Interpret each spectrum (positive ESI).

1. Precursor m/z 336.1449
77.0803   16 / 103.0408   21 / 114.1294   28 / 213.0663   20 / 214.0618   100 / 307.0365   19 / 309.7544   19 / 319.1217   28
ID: No formula scored well. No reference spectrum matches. Observed at 2.0 min.

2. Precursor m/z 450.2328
111.0443   11 (C6H7O2+) / 127.0773   5 / 155.0702   96 / 156.0756   10 / 173.0809   24 (C8H13O4+) / 184.0865   26 / 217.1074   13 (C10H17O5+) / 389.1795   9 / 433.2065   100 (C20H33O10+ loss of NH3) / 434.2105   26
ID: Likely 1,4,7,14,17,20-hexaoxacyclohexacosane-8,13,21,26-tetrone, O=C1CCCCC(=O)OCCOCCOC(=O)CCCCC(=O)OCCOCCO1 (C20H32O10, [M+NH4]+). Likely class: Carboxylic acids and derivatives. Observed at 2.0 min.
Chance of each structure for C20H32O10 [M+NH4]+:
- 1,4,7,14,17,20-hexaoxacyclohexacosane-8,13,21,26-tetrone, O=C1CCCCC(=O)OCCOCCOC(=O)CCCCC(=O)OCCOCCO1: 73%
- none of these: 27%

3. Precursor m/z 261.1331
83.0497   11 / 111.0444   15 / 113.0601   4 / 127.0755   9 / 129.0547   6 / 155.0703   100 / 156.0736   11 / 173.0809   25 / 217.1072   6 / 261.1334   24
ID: Probably not a sample metabolite as such: magnesium adduct ion, MgC12H19N3O2+. Observed at 2.1 min.

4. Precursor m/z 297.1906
89.0602   79 (C4H9O2+) / 90.0635   4 / 103.0757   100 (C5H11O2+ loss of C8H18O5) / 104.0790   7 / 133.0860   38 / 147.1015   18 (C7H15O3+ loss of C6H14O4) / 149.0710   6 / 177.1120   6 (C8H17O4+ loss of C5H12O3) / 192.0765   3 / 297.1903   4 (precursor)
ID: [M+H]+ of C13H28O7; a weak lead is hexaethylene glycol monomethyl ether, COCCOCCOCCOCCOCCOCCO or something close to it. Likely class: Organooxygen compounds. Observed at 2.1 min.
Chance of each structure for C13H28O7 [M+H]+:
- hexaethylene glycol monomethyl ether, COCCOCCOCCOCCOCCOCCO: 45%
- none of these: 55%

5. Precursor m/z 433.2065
83.0497   7 (C5H7O+) / 111.0443   15 (C6H7O2+) / 127.0754   5 (C7H11O2+) / 129.0547   4 (C6H9O3+) / 155.0702   100 / 156.0735   10 / 173.0807   22 (C8H13O4+) / 217.1068   14 (C10H17O5+) / 389.1800   8 (C18H29O9+ loss of C2H4O) / 433.2065   31 (precursor)
ID: [M+H]+ of C20H32O10; best candidate, uncertain: 1,4,7,14,17,20-hexaoxacyclohexacosane-8,13,21,26-tetrone, O=C1CCCCC(=O)OCCOCCOC(=O)CCCCC(=O)OCCOCCO1. Observed at 2.1 min.
Chance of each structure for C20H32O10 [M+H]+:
- 1,4,7,14,17,20-hexaoxacyclohexacosane-8,13,21,26-tetrone, O=C1CCCCC(=O)OCCOCCOC(=O)CCCCC(=O)OCCOCCO1: 67%
- none of these: 33%

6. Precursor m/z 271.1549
103.0758   6 / 108.0685   7 / 123.0918   100 (C7H11N2+ loss of C8H8N2O) / 124.0774   7 / 124.0953   8 / 149.0709   8 (C8H9N2O+ loss of C7H10N2) / 163.0278   10 / 201.0739   7 / 256.1441   11 / 271.1548   11 (precursor)
ID: Tentative composition C15H19N4O+. Observed at 2.1 min.
Chance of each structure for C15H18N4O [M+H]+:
- 1,3-bis(5-amino-2-methylphenyl)urea, Cc1ccc(N)cc1NC(=O)Nc1cc(N)ccc1C: 23%
- 1,3-bis(3-amino-4-methylphenyl)urea, Cc1ccc(NC(=O)Nc2ccc(C)c(N)c2)cc1N: 7%
- none of these: 70%

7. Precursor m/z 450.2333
83.0504   5 / 111.0444   13 (C6H7O2+) / 155.0702   100 / 156.0736   9 / 173.0810   22 (C8H13O4+) / 217.1067   16 (C10H17O5+) / 389.1802   11 (C18H29O9+ loss of C2H7NO) / 433.2065   96 (C20H33O10+ loss of NH3) / 434.2105   27 / 435.2202   4
ID: Likely 1,4,7,14,17,20-hexaoxacyclohexacosane-8,13,21,26-tetrone, O=C1CCCCC(=O)OCCOCCOC(=O)CCCCC(=O)OCCOCCO1 (C20H32O10, [M+NH4]+). Observed at 2.1 min.
Chance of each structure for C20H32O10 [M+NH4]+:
- 1,4,7,14,17,20-hexaoxacyclohexacosane-8,13,21,26-tetrone, O=C1CCCCC(=O)OCCOCCOC(=O)CCCCC(=O)OCCOCCO1: 74%
- none of these: 26%

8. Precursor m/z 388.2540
83.0497   7 (C5H7O+) / 89.0602   39 (C4H9O2+) / 103.0758   5 (C5H11O2+) / 111.0443   14 (C6H7O2+) / 133.0860   26 / 155.0702   100 / 173.0808   31 (C8H13O4+) / 177.1148   9 / 217.1070   18 / 371.2278   12 (C16H35O9+ loss of NH3)
ID: [M+NH4]+ of C16H34O9; best candidate, uncertain: Octaethylene glycol, OCCOCCOCCOCCOCCOCCOCCOCCO. Observed at 2.1 min.
Chance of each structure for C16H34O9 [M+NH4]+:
- Octaethylene glycol, OCCOCCOCCOCCOCCOCCOCCOCCO: 53%
- none of these: 47%

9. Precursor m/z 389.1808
89.0602   20 (C4H9O2+) / 111.0456   16 / 133.0860   12 / 149.0233   86 (C8H5O3+) / 155.0702   100 / 156.0759   12 / 167.0361   9 / 173.0809   34 (C8H13O4+) / 217.1068   18 (C10H17O5+ loss of C8H12O4) / 389.1819   42 (precursor)
ID: [M+H]+ of C18H28O9; best candidate, uncertain: 1,4,7,14,17-pentaoxacyclotricosane-8,13,18,23-tetrone, O=C1CCCCC(=O)OCCOC(=O)CCCCC(=O)OCCOCCO1. Observed at 2.1 min.
Chance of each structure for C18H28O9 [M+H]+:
- 1,4,7,14,17-pentaoxacyclotricosane-8,13,18,23-tetrone, O=C1CCCCC(=O)OCCOC(=O)CCCCC(=O)OCCOCCO1: 64%
- none of these: 36%

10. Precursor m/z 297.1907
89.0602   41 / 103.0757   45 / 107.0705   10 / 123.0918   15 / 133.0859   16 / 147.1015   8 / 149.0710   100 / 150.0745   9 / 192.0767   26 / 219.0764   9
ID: Ion formula C13H29O7+; adduct and structure open. A better scan would help confirm this. Much of the strong signal is not assigned to this ion. Observed at 2.2 min.

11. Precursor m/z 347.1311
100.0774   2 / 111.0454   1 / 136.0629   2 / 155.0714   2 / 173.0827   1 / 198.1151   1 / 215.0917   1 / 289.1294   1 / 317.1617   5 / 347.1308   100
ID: Ion formula C13H24NaO9+; adduct and structure open. This ion alone may not settle the call. Observed at 2.2 min.

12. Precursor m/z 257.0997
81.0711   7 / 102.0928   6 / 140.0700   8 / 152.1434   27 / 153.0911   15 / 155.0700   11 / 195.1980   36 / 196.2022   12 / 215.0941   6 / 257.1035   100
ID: No formula scored well. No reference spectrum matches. Observed at 2.2 min.

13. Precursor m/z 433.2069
83.0497   7 (C5H7O+) / 89.0602   24 (C4H9O2+) / 111.0443   16 (C6H7O2+) / 133.0859   18 / 155.0701   100 / 156.0735   10 / 173.0807   21 (C8H13O4+) / 217.1068   15 (C10H17O5+) / 389.1799   8 (C18H29O9+ loss of C2H4O) / 433.2066   32 (precursor)
ID: [M+H]+ of C20H32O10; best candidate, uncertain: 1,4,7,14,17,20-hexaoxacyclohexacosane-8,13,21,26-tetrone, O=C1CCCCC(=O)OCCOCCOC(=O)CCCCC(=O)OCCOCCO1. Observed at 2.2 min.
Chance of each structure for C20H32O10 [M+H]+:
- 1,4,7,14,17,20-hexaoxacyclohexacosane-8,13,21,26-tetrone, O=C1CCCCC(=O)OCCOCCOC(=O)CCCCC(=O)OCCOCCO1: 65%
- none of these: 35%

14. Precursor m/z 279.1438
88.0762   14 / 89.0602   19 (C4H9O2+ loss of C8H14O5) / 111.0443   21 (C6H7O2+ loss of C6H16O5) / 129.0564   8 / 151.0968   13 (C6H15O4+ loss of C6H8O3) / 155.0702   64 / 173.0808   100 (C8H13O4+ loss of C4H10O3) / 174.0842   11 / 219.0765   17 / 261.1332   26 (C12H21O6+ loss of H2O)
ID: [M+H]+ of C12H22O7; a weak lead is O=C(CCCCC(=O)OCCOCCO)OCCO or something close to it. Likely class: Fatty Acyls. Observed at 2.2 min.
Chance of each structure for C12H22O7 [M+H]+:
- O=C(CCCCC(=O)OCCOCCO)OCCO: 27%
- 6-[2-[2-(2-hydroxyethoxy)ethoxy]ethoxy]-6-oxohexanoic acid, O=C(O)CCCCC(=O)OCCOCCOCCO: 3%
- none of these: 70%

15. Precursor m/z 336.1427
84.9606   1 / 103.0757   5 (C5H11O2+) / 110.0726   1 / 145.0757   1 (C9H9N2+ loss of C7H10N3NaO2) / 188.0823   3 (C10H10N3O+ loss of C6H9N2NaO) / 214.0583   11 (C9H9N3NaO2+ loss of C7H10N2) / 215.0636   1 / 313.1116   3 / 319.1223   4 / 336.1429   100 (precursor)
ID: Tentative composition C16H19N5NaO2+. This ion alone may not settle the call. Observed at 2.2 min.

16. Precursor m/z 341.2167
87.0445   4 / 89.0602   89 (C4H9O2+) / 90.0635   4 / 103.0757   100 (C5H11O2+) / 104.0790   6 / 133.0860   43 / 134.0892   3 / 147.1015   23 (C7H15O3+ loss of C8H18O5) / 149.0710   2 / 177.1120   7 (C8H17O4+ loss of C7H16O4)
ID: [M+H]+ of C15H32O8; a weak lead is COCCOCCOCCOCCOCCOCCOCCO or something close to it. Observed at 2.2 min.
Chance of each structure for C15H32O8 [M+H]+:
- COCCOCCOCCOCCOCCOCCOCCO: 41%
- none of these: 59%

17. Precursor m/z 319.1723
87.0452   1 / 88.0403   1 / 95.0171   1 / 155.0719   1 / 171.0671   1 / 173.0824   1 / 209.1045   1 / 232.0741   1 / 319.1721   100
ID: Tentative composition C13H28NaO7+. This ion alone may not settle the call. Observed at 2.3 min.

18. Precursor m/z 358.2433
89.0602   76 (C4H9O2+) / 103.0757   100 (C5H11O2+) / 104.0791   7 / 133.0859   54 / 134.0892   4 / 147.1015   42 (C7H15O3+) / 148.1049   4 / 177.1120   15 (C8H17O4+ loss of C7H19NO4) / 341.2167   35 (C15H33O8+ loss of NH3) / 342.2207   6
ID: Likely COCCOCCOCCOCCOCCOCCOCCO (C15H32O8, [M+NH4]+). Observed at 2.3 min.
Chance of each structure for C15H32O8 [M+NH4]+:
- COCCOCCOCCOCCOCCOCCOCCO: 76%
- none of these: 24%

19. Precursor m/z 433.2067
83.0497   7 (C5H7O+) / 111.0443   16 (C6H7O2+) / 127.0755   5 (C7H11O2+) / 129.0546   5 (C6H9O3+) / 155.0702   100 / 156.0735   10 / 173.0808   21 (C8H13O4+) / 217.1069   15 (C10H17O5+) / 389.1802   8 (C18H29O9+ loss of C2H4O) / 433.2069   29 (precursor)
ID: [M+H]+ of C20H32O10; best candidate, uncertain: 1,4,7,14,17,20-hexaoxacyclohexacosane-8,13,21,26-tetrone, O=C1CCCCC(=O)OCCOCCOC(=O)CCCCC(=O)OCCOCCO1. Likely class: Carboxylic acids and derivatives. Observed at 2.3 min.
Chance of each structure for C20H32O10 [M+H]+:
- 1,4,7,14,17,20-hexaoxacyclohexacosane-8,13,21,26-tetrone, O=C1CCCCC(=O)OCCOCCOC(=O)CCCCC(=O)OCCOCCO1: 67%
- none of these: 33%

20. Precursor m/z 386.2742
87.0455   11 / 89.0602   94 (C4H9O2+) / 90.0636   12 / 103.0757   100 (C5H11O2+) / 104.0803   16 / 133.0860   49 / 134.0911   11 / 147.1015   22 (C7H15O3+) / 177.1124   8 (C8H17O4+) / 258.0512   11
ID: [M+NH4]+ of C17H36O8; a weak lead is 1,3-bis[2-[2-(2-methoxyethoxy)ethoxy]ethoxy]propane, COCCOCCOCCOCCCOCCOCCOCCOC or something close to it. A better scan would help confirm this. Observed at 2.4 min.

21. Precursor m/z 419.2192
106.0654   5 (C7H8N+) / 108.0687   5 / 123.0918   100 (C7H11N2+) / 124.0953   8 / 149.0709   20 (C8H9N2O+) / 150.0745   3 / 205.0948   2 / 271.1551   15 (C15H19N4O+ loss of C8H8N2O) / 272.1579   4 / 297.1341   6 (C16H17N4O2+ loss of C7H10N2)
ID: [M+H]+ of C23H26N6O2; a weak lead is Cc1ccc(NC(=O)NC(C)c2ccccn2)cc1NC(=O)NC(C)c1ccccn1 or something close to it. Likely class: Benzene and substituted derivatives. Observed at 2.4 min.

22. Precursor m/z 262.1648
83.0499   15 (C5H7O+ loss of C7H17NO4) / 102.0929   12 / 111.0457   24 / 123.1182   6 / 129.0565   10 / 155.0701   78 / 156.0759   21 / 173.0807   49 (C8H13O4+ loss of C4H11NO) / 202.1109   9 / 217.1070   100 (C10H17O5+ loss of C2H7N)
ID: Ion C12H24NO5+, likely [M+NH4]+ of C12H20O5; structure open. A better scan would help confirm this. Observed at 2.4 min.

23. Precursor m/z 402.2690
89.0602   79 (C4H9O2+) / 90.0635   4 / 103.0757   100 (C5H11O2+) / 104.0790   6 / 133.0860   55 / 134.0892   5 / 147.1015   37 (C7H15O3+) / 177.1121   15 (C8H17O4+) / 385.2428   18 (C17H37O9+ loss of NH3) / 386.2462   5
ID: Likely COCCOCCOCCOCCOCCOCCOCCOCCO (C17H36O9, [M+NH4]+). Likely class: Organooxygen compounds. Observed at 2.4 min.
Chance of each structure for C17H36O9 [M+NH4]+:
- COCCOCCOCCOCCOCCOCCOCCOCCO: 77%
- none of these: 23%

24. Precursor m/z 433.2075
83.0497   8 (C5H7O+) / 111.0443   16 (C6H7O2+) / 127.0755   5 (C7H11O2+) / 129.0547   4 (C6H9O3+) / 155.0702   100 / 156.0735   10 / 173.0808   20 (C8H13O4+) / 217.1069   15 (C10H17O5+) / 389.1804   7 (C18H29O9+ loss of C2H4O) / 433.2069   26 (precursor)
ID: [M+H]+ of C20H32O10; best candidate, uncertain: 1,4,7,14,17,20-hexaoxacyclohexacosane-8,13,21,26-tetrone, O=C1CCCCC(=O)OCCOCCOC(=O)CCCCC(=O)OCCOCCO1. Likely class: Carboxylic acids and derivatives. Observed at 2.4 min.
Chance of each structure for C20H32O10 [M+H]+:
- 1,4,7,14,17,20-hexaoxacyclohexacosane-8,13,21,26-tetrone, O=C1CCCCC(=O)OCCOCCOC(=O)CCCCC(=O)OCCOCCO1: 67%
- none of these: 33%

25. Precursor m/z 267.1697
83.0861   33 (C6H11+ loss of C8H12N2O3) / 84.0894   2 / 121.0762   9 (C7H9N2+ loss of C7H14O3) / 123.0918   5 (C7H11N2+ loss of C7H12O3) / 124.0758   3 / 149.0709   30 (C8H9N2O+ loss of C6H14O2) / 150.0746   3 / 167.0814   100 (C8H11N2O2+ loss of C6H12O) / 168.0850   11 / 193.0970   4
ID: Tentative composition C14H23N2O3+. Observed at 2.4 min.

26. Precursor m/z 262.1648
81.0713   4 / 83.0506   9 / 89.0609   4 / 111.0445   23 (C6H7O2+ loss of C6H17NO3) / 129.0558   5 (C6H9O3+ loss of C6H15NO2) / 155.0702   35 / 156.0755   10 / 173.0810   42 (C8H13O4+ loss of C4H11NO) / 199.0982   4 / 217.1070   100 (C10H17O5+ loss of C2H7N)
ID: Ion C12H24NO5+, likely [M+NH4]+ of C12H20O5; structure open. A better scan would help confirm this. Observed at 2.4 min.

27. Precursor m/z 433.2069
83.0497   7 (C5H7O+) / 111.0443   14 (C6H7O2+) / 127.0754   5 (C7H11O2+) / 129.0548   4 (C6H9O3+) / 155.0702   100 / 156.0735   10 / 173.0808   20 (C8H13O4+) / 217.1069   15 (C10H17O5+) / 389.1802   7 (C18H29O9+ loss of C2H4O) / 433.2069   28 (precursor)
ID: [M+H]+ of C20H32O10; best candidate, uncertain: 1,4,7,14,17,20-hexaoxacyclohexacosane-8,13,21,26-tetrone, O=C1CCCCC(=O)OCCOCCOC(=O)CCCCC(=O)OCCOCCO1. Likely class: Carboxylic acids and derivatives. Observed at 2.5 min.
Chance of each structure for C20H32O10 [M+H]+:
- 1,4,7,14,17,20-hexaoxacyclohexacosane-8,13,21,26-tetrone, O=C1CCCCC(=O)OCCOCCOC(=O)CCCCC(=O)OCCOCCO1: 67%
- none of these: 33%

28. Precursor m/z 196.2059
83.0860   7 (C6H11+ loss of C7H15N) / 84.0893   1 / 112.1123   1 / 114.1279   23 (C7H16N+ loss of C6H10) / 115.1313   2 / 196.2058   100 (precursor)
ID: Likely N,N-Dicyclohexylmethylamine, CN(C1CCCCC1)C1CCCCC1 (C13H25N, [M+H]+). Observed at 2.5 min.
Chance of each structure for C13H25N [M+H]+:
- N,N-Dicyclohexylmethylamine, CN(C1CCCCC1)C1CCCCC1: 88%
- N-hept-6-enylcyclohexanamine, C=CCCCCCNC1CCCCC1: 5%
- none of these: 7%

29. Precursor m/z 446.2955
87.0446   5 (C4H7O2+) / 89.0602   86 (C4H9O2+) / 90.0635   5 / 103.0757   100 (C5H11O2+) / 104.0790   7 / 133.0859   56 / 134.0893   4 / 147.1015   37 (C7H15O3+) / 177.1120   17 (C8H17O4+) / 429.2692   12 (C19H41O10+ loss of NH3)
ID: Likely nonaethylene glycol monomethyl ether, COCCOCCOCCOCCOCCOCCOCCOCCOCCO (C19H40O10, [M+NH4]+). Observed at 2.5 min.
Chance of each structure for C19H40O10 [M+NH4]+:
- nonaethylene glycol monomethyl ether, COCCOCCOCCOCCOCCOCCOCCOCCOCCO: 73%
- none of these: 27%

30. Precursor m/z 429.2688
87.0446   6 (C4H7O2+) / 89.0602   97 (C4H9O2+) / 90.0636   5 / 103.0757   100 (C5H11O2+) / 104.0790   7 / 133.0860   50 / 147.1015   25 (C7H15O3+) / 177.1120   9 (C8H17O4+) / 196.2059   13 / 197.2095   4
ID: Likely nonaethylene glycol monomethyl ether, COCCOCCOCCOCCOCCOCCOCCOCCOCCO (C19H40O10, [M+H]+). Likely class: Organooxygen compounds. Observed at 2.5 min.
Chance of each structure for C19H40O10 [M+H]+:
- nonaethylene glycol monomethyl ether, COCCOCCOCCOCCOCCOCCOCCOCCOCCO: 76%
- none of these: 24%

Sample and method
Sample origin: Homo sapiens
Instrument: Q Exactive
Study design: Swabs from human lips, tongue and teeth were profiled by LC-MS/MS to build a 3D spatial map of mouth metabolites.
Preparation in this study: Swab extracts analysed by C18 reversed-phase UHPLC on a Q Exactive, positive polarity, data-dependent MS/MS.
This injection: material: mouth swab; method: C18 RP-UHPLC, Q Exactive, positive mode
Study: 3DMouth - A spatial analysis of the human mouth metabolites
Keywords: Human, Swab, Mouth, Teeth
